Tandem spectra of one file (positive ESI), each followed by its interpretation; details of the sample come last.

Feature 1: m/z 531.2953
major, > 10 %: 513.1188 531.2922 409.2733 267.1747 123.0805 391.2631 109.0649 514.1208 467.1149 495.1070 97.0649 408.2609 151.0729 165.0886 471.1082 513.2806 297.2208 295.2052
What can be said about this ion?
By mass alone: 123.0805 C8H11O+, 109.0649 C7H9O+, 97.0649 C6H9O+. No confident formula. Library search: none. tR 298 s.

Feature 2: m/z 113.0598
minor, ≤ 10 %: 70.0289 96.0808 96.0081 79.0543 68.0496 69.0701 [C5H9+] 67.0544 [C5H7+] 95.0492 [C6H7O+] 70.0653 71.0493 53.0026 97.0649 70.0370 | major, > 10 %: 113.0598 [C6H9O2+ (precursor)] 69.0337 [C4H5O+]
Best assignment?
Tentatively (Hydroxyethyl)methacrylate, C=C(C)C(=O)OCCO (C6H10O3, [M+H-H2O]+). tR 298 s.
Ranked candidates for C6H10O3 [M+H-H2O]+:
(Hydroxyethyl)methacrylate, C=C(C)C(=O)OCCO: 67%
none of these: 33%

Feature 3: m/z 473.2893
major, > 10 %: 473.2901 [C28H41O6+ (precursor)] 455.2837 437.2711 71.0493 [C4H7O+] 81.0700 [C6H9+] 95.0856 [C7H11+] 376.0491 409.0852 107.0855 [C8H11+] 314.0485 189.0913 [C12H13O2+] 358.0376 69.0701 [C5H9+] 97.0649 [C6H9O+] 111.0806 [C7H11O+] 109.1013 [C8H13+] 93.0699 [C7H9+] 123.1169 [C9H15+]
Best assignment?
Ion formula C28H41O6+; adduct and structure open. This scan alone may not settle the call. tR 300 s.

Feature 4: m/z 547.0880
minor, ≤ 10 %: 485.1242 217.0497 [C12H9O4+] 529.2794 471.2381 85.0648 407.2578 461.0872 [C25H17O9+] 425.2684 113.0598 385.2740 245.0450 [C13H9O5+] 498.0579 [C27H14O10+•] 295.2057 515.0612 [C27H15O11+] 529.1209 | major, > 10 %: 547.0873 [C28H19O12+ (precursor)] 275.0553 [C14H11O6+] 273.0399 [C14H9O6+]
Identity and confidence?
C28H19O12+; most likely C28H18O12 as [M+H]+. No structure assigned. This scan alone may not settle the call. tR 300 s.

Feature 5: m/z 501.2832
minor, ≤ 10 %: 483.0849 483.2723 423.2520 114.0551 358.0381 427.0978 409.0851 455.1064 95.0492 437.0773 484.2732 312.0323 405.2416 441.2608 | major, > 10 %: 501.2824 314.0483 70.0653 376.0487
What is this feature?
Neutral losses: H2O to 483.2723. By mass alone: 114.0551 C5H8NO2+, 95.0492 C6H7O+, 70.0653 C4H8N+. Commonly read as 70.0653 (proline immonium), though other structures fit. No confident formula. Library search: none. tR 300 s.

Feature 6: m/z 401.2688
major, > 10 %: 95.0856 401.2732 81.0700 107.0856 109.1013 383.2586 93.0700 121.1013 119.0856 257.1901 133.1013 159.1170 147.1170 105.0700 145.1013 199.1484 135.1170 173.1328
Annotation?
Neutral losses: H2O to 383.2586. By mass alone: 173.1328 C13H17+, 159.1170 C12H15+, 147.1170 C11H15+, 145.1013 C11H13+, 135.1170 C10H15+, 133.1013 C10H13+, 119.0856 C9H11+, 109.1013 C8H13+, 107.0856 C8H11+, 105.0700 C8H9+, 95.0856 C7H11+, 93.0700 C7H9+, 81.0700 C6H9+. No confident formula. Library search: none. tR 300 s.

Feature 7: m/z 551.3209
major, > 10 %: 190.0625 [C11H10O3+•] 533.3102 [C30H45O8+] 551.3205 [C30H47O9+ (precursor)] 299.2367 [C21H31O+] 191.0703 [C11H11O3+] 411.2886 [C27H39O3+] 533.1674 281.2264 [C21H29+] 297.2212 [C21H29O+] 85.0648 [C5H9O+] 269.1900 [C19H25O+] 113.0598 [C6H9O2+] 393.2784 [C27H37O2+] 429.2990 [C27H41O4+] 95.0856 [C7H11+] 187.1483 [C14H19+] 505.1725 251.1799 [C19H23+]
Which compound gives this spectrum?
C30H47O9+; most likely C30H46O9 as [M+H]+. No structure assigned. tR 301 s.

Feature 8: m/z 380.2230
minor, ≤ 10 %: 279.1746 [C20H23O+] 211.1484 [C16H19+] 225.1639 [C17H21+] 305.1535 [C21H21O2+] | major, > 10 %: 380.2224 [C24H30NO3+ (precursor)] 170.0449 336.1960 [C22H26NO2+] 173.1326 [C13H17+] 237.1640 [C18H21+] 362.2109 [C24H28NO2+] 98.0238 [C4H4NO2+] 159.1170 [C12H15+] 229.1951 [C17H25+] 138.0551 [C7H8NO2+] 201.1640 [C15H21+] 152.0707 [C8H10NO2+] 192.1020 [C11H14NO2+] 352.2276 [C23H30NO2+]
Annotation?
Ion formula C24H30NO3+; adduct and structure open. This scan alone may not settle the call. tR 301 s.

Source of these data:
Sample origin: Alternaria
Acquired on: Q Exactive
This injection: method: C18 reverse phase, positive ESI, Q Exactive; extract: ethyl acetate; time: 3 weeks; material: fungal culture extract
Study: Chemical and Genetic Fungal Diversity
